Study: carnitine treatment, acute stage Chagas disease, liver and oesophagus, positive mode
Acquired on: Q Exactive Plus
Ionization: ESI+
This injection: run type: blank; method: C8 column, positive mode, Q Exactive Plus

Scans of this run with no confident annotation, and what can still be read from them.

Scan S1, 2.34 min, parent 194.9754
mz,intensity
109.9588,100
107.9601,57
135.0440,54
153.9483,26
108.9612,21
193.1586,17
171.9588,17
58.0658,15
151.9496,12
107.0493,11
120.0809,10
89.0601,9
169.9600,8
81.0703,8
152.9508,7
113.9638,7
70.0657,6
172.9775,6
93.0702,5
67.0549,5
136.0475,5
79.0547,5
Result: Reads as inorganic or metal-containing ion.

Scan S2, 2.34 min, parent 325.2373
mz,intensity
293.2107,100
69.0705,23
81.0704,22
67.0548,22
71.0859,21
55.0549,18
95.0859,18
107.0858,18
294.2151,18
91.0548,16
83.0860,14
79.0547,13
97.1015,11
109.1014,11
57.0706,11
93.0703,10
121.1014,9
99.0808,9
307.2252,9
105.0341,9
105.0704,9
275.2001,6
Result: Composition C19H33O4+; not identified further.
Assigned peaks: 55.0549 C4H7+ | 57.0706 C4H9+ | 67.0548 C5H7+ | 69.0705 C5H9+ | 71.0859 C5H11+ | 79.0547 C6H7+ | 81.0704 C6H9+ | 83.0860 C6H11+ | 91.0548 C7H7+ | 93.0703 C7H9+ | 95.0859 C7H11+ | 97.1015 C7H13+ | 99.0808 C6H11O+ | 105.0341 C7H5O+ | 105.0704 C8H9+ | 107.0858 C8H11+ | 109.1014 C8H13+ | 121.1014 C9H13+

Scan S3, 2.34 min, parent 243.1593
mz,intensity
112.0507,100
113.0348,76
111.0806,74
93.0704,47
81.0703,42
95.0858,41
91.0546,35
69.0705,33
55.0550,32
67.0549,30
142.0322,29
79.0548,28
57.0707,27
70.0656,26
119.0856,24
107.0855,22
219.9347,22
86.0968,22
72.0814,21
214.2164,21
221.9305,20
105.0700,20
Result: Fragments with one fitting formula: 111.0806 C7H11O+, 107.0855 C8H11+, 95.0858 C7H11+, 93.0704 C7H9+, 86.0968 C5H12N+, 81.0703 C6H9+, 79.0548 C6H7+, 72.0814 C4H10N+, 70.0656 C4H8N+, 69.0705 C5H9+. Commonly read as 86.0968 (leucine or isoleucine immonium), 70.0656 (proline immonium), though other structures fit. No formula scored well. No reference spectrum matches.

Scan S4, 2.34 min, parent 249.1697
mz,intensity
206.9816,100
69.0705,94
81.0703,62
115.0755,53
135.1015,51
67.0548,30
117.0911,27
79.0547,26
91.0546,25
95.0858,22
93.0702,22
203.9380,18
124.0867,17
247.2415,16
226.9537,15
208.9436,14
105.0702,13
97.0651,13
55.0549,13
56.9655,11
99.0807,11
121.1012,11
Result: Tentative composition C12H25O5+.
Assigned peaks: 55.0549 C4H7+ | 67.0548 C5H7+ | 69.0705 C5H9+ | 79.0547 C6H7+ | 81.0703 C6H9+ | 91.0546 C7H7+ | 93.0702 C7H9+ | 95.0858 C7H11+ | 97.0651 C6H9O+ | 99.0807 C6H11O+ | 105.0702 C8H9+ | 115.0755 C6H11O2+ | 117.0911 C6H13O2+ | 121.1012 C9H13+ | 135.1015 C6H15O3+

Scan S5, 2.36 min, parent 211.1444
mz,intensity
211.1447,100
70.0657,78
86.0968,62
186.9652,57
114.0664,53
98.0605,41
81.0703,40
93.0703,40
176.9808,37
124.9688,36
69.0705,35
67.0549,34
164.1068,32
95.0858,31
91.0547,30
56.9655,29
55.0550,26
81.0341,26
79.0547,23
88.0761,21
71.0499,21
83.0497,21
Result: Tentative composition C11H19N2O2+. This scan alone may not settle the call.
Assigned peaks: 55.0550 C4H7+ | 67.0549 C5H7+ | 69.0705 C5H9+ | 70.0657 C4H8N+ | 71.0499 C4H7O+ | 79.0547 C6H7+ | 81.0341 C5H5O+ | 81.0703 C6H9+ | 83.0497 C5H7O+ | 86.0968 C5H12N+ | 88.0761 C4H10NO+ | 91.0547 C7H7+ | 93.0703 C7H9+ | 95.0858 C7H11+ | 98.0605 C5H8NO+ | 164.1068 C10H14NO+ | 211.1447 C11H19N2O2+ (precursor)

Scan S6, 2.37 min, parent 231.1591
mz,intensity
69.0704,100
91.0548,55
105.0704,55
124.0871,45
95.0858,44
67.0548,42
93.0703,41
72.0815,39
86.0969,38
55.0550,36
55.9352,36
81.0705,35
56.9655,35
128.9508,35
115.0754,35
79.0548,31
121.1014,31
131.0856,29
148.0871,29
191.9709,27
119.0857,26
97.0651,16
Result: Fragments with one fitting formula: 148.0871 C8H10N3+, 124.0871 C6H10N3+, 115.0754 C6H11O2+, 97.0651 C6H9O+, 95.0858 C7H11+, 86.0969 C5H12N+, 81.0705 C6H9+, 72.0815 C4H10N+, 69.0704 C5H9+, 67.0548 C5H7+. Commonly read as 86.0969 (leucine or isoleucine immonium), though other structures fit. No formula scored well. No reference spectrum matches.

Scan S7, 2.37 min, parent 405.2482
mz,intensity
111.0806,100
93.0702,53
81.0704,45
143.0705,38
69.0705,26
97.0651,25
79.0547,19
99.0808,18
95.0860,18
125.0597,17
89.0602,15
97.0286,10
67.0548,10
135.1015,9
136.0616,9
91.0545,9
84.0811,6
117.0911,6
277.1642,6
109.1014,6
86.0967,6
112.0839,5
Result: Tentative composition C20H37O8+.
Assigned peaks: 67.0548 C5H7+ | 69.0705 C5H9+ | 79.0547 C6H7+ | 81.0704 C6H9+ | 89.0602 C4H9O2+ | 91.0545 C7H7+ | 93.0702 C7H9+ | 95.0860 C7H11+ | 97.0286 C5H5O2+ | 97.0651 C6H9O+ | 99.0808 C6H11O+ | 109.1014 C8H13+ | 111.0806 C7H11O+ | 117.0911 C6H13O2+ | 125.0597 C7H9O2+ | 135.1015 C6H15O3+ | 143.0705 C7H11O3+

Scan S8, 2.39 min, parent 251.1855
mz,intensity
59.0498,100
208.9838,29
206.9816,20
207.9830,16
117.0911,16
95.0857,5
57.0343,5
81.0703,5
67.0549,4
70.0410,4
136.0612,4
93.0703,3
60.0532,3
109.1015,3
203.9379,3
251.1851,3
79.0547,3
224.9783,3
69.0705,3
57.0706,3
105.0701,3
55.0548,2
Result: Ion C12H27O5+, likely [M+H]+ of C12H26O5; structure open. Class: Organooxygen compounds.
Candidates for C12H26O5 [M+H]+, with the chance of each: Tetrapropylene glycol, CC(O)COC(C)COC(C)COC(C)CO, p=0.29 | CC(O)COCC(C)OC(C)COCC(C)O, p=0.03 | something else, p=0.68
Assigned peaks: 57.0343 C3H5O+ | 59.0498 C3H7O+ | 67.0549 C5H7+ | 81.0703 C6H9+ | 95.0857 C7H11+ | 117.0911 C6H13O2+ | 251.1851 C12H27O5+ (precursor)

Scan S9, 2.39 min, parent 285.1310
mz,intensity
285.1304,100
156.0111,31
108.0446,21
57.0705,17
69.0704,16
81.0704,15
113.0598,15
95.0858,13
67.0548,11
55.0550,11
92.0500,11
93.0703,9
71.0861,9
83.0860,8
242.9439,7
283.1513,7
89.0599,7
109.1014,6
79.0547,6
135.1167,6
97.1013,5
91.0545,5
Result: Tentative composition C12H22NaO6+. Another ion of the same compound would help confirm this.
Assigned peaks: 55.0550 C4H7+ | 57.0705 C4H9+ | 67.0548 C5H7+ | 69.0704 C5H9+ | 71.0861 C5H11+ | 79.0547 C6H7+ | 81.0704 C6H9+ | 83.0860 C6H11+ | 89.0599 C4H9O2+ | 91.0545 C7H7+ | 93.0703 C7H9+ | 95.0858 C7H11+ | 97.1013 C7H13+ | 109.1014 C8H13+ | 113.0598 C6H9O2+ | 135.1167 C10H15+ | 285.1304 C12H22NaO6+ (precursor)

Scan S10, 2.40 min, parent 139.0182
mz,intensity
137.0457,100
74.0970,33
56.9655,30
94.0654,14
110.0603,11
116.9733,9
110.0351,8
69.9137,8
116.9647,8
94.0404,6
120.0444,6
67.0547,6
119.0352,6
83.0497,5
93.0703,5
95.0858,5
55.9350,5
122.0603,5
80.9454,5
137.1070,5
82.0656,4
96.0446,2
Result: No formula scored well. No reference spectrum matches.

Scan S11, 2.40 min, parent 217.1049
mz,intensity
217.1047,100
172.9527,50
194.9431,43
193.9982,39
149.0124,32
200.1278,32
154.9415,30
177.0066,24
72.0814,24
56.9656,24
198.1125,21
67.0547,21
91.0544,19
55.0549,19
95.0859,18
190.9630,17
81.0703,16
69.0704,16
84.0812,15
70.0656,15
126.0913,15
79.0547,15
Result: Fragments with one fitting formula: 126.0913 C7H12NO+, 91.0544 C7H7+, 84.0812 C5H10N+, 81.0703 C6H9+, 79.0547 C6H7+, 72.0814 C4H10N+, 70.0656 C4H8N+, 67.0547 C5H7+, 55.0549 C4H7+. Commonly read as 91.0544 (benzyl or tropylium), 84.0812 (lysine or pipecolate immonium), 70.0656 (proline immonium), though other structures fit. No formula scored well. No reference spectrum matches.

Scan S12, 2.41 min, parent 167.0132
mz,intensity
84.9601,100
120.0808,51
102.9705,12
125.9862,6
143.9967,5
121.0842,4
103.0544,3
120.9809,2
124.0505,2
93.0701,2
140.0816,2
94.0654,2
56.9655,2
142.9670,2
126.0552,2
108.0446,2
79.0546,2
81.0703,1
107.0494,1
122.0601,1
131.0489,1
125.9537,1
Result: Probably not a sample metabolite as such: calcium adduct ion, CaC5H7N2O2+.

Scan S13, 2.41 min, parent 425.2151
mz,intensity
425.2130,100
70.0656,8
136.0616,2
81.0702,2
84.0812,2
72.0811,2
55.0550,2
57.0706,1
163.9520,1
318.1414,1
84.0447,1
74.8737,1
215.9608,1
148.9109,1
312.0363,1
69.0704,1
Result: Fragments with one fitting formula: 136.0616 C5H6N5+, 84.0812 C5H10N+, 84.0447 C4H6NO+, 81.0702 C6H9+, 72.0811 C4H10N+, 70.0656 C4H8N+, 69.0704 C5H9+. Commonly read as 136.0616 (protonated adenine), 84.0812 (lysine or pipecolate immonium), 84.0447 (glutamate or glutamine fragment), though other structures fit. No formula scored well. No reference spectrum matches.

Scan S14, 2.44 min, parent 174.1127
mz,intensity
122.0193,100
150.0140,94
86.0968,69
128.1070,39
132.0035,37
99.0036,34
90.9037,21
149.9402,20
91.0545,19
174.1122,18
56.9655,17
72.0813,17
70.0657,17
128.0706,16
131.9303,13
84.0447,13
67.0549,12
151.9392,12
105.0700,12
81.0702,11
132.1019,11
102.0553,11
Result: Ion C8H16NO3+, likely [M+H]+ of C8H15NO3; structure open. Some main peaks are unassigned, so the spectrum may be mixed.

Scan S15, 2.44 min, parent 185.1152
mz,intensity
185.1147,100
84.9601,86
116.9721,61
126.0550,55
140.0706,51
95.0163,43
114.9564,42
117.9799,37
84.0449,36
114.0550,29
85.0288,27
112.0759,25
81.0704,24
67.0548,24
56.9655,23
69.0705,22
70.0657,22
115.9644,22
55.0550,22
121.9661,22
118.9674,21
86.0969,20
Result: Fragments with one fitting formula: 140.0706 C7H10NO2+, 126.0550 C6H8NO2+, 114.0550 C5H8NO2+, 112.0759 C6H10NO+. No formula scored well. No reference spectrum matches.

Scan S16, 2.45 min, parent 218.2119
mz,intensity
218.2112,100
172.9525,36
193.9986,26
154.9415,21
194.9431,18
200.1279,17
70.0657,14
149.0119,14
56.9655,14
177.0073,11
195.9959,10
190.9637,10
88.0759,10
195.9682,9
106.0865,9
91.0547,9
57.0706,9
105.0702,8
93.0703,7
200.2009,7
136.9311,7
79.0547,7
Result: Tentative composition C12H28NO2+. This scan alone may not settle the call. Some main peaks are unassigned, so the spectrum may be mixed.

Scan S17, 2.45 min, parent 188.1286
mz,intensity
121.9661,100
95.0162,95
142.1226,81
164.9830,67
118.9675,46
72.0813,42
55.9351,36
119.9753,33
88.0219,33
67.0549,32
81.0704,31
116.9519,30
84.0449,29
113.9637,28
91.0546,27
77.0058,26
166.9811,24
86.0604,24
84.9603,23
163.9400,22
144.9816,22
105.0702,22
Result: Ion C9H18NO3+, likely [M+H]+ of C9H17NO3; structure open. Some main peaks are unassigned, so the spectrum may be mixed.

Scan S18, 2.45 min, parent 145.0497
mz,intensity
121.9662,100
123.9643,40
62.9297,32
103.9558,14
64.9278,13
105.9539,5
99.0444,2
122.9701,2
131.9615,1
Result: Composition C6H9O4+; not identified further. Some main peaks are unassigned, so the spectrum may be mixed.

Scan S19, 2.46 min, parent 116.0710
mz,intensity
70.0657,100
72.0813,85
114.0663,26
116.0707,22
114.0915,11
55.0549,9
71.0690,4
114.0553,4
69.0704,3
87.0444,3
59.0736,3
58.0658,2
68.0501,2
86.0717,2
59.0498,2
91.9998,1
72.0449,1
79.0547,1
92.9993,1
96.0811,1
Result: [M+H]+ of C5H9NO2; best candidate, uncertain: Proline, O=C(O)C1CCCN1. Class: Carboxylic acids and derivatives.
Candidates for C5H9NO2 [M+H]+, with the chance of each: Proline, O=C(O)C1CCCN1, p=0.68 | 2-imino-3-methylbutanoic acid, CC(C)C(=N)C(=O)O, p=0.04 | 2-(prop-1-enylamino)acetic acid, CC=CNCC(=O)O, p=0.03 | something else, p=0.25
Assigned peaks: 55.0549 C4H7+ | 70.0657 C4H8N+ | 72.0813 C4H10N+ | 116.0707 C5H10NO2+ (precursor)

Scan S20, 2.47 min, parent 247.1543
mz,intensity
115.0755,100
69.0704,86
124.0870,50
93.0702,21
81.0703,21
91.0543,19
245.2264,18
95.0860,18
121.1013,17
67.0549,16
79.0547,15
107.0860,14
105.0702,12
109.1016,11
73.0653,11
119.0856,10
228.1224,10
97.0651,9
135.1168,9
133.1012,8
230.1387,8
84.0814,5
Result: Tentative composition C12H23O5+. Another ion of the same compound would help confirm this.
Assigned peaks: 67.0549 C5H7+ | 69.0704 C5H9+ | 73.0653 C4H9O+ | 79.0547 C6H7+ | 81.0703 C6H9+ | 91.0543 C7H7+ | 93.0702 C7H9+ | 95.0860 C7H11+ | 97.0651 C6H9O+ | 105.0702 C8H9+ | 107.0860 C8H11+ | 109.1016 C8H13+ | 115.0755 C6H11O2+ | 119.0856 C9H11+ | 121.1013 C9H13+ | 133.1012 C10H13+ | 135.1168 C10H15+

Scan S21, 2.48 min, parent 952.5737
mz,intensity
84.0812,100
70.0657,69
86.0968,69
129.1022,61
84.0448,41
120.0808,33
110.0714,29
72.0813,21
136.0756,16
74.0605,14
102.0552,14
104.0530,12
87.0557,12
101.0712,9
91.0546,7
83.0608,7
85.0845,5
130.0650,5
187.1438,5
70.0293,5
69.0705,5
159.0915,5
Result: Fragments with one fitting formula: 136.0756 C8H10NO+, 130.0650 C9H8N+, 129.1022 C6H13N2O+, 120.0808 C8H10N+, 110.0714 C5H8N3+, 102.0552 C4H8NO2+, 101.0712 C4H9N2O+, 91.0546 C7H7+, 87.0557 C3H7N2O+, 86.0968 C5H12N+, 84.0812 C5H10N+, 84.0448 C4H6NO+, 83.0608 C4H7N2+, 74.0605 C3H8NO+, 72.0813 C4H10N+, 70.0657 C4H8N+. Commonly read as 136.0756 (tyrosine immonium), 120.0808 (phenylalanine immonium), 110.0714 (histidine immonium), though other structures fit. No formula scored well. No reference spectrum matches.

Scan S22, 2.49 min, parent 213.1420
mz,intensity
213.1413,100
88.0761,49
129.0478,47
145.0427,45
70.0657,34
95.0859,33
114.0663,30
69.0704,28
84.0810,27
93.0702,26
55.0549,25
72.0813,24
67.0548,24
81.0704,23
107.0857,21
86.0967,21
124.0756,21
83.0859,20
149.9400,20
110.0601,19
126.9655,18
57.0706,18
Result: Fragments with one fitting formula: 107.0857 C8H11+, 95.0859 C7H11+, 93.0702 C7H9+, 86.0967 C5H12N+, 84.0810 C5H10N+, 83.0859 C6H11+, 81.0704 C6H9+, 72.0813 C4H10N+, 70.0657 C4H8N+, 69.0704 C5H9+, 67.0548 C5H7+, 55.0549 C4H7+. Commonly read as 86.0967 (leucine or isoleucine immonium), 84.0810 (lysine or pipecolate immonium), 70.0657 (proline immonium), though other structures fit. No formula scored well. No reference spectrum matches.
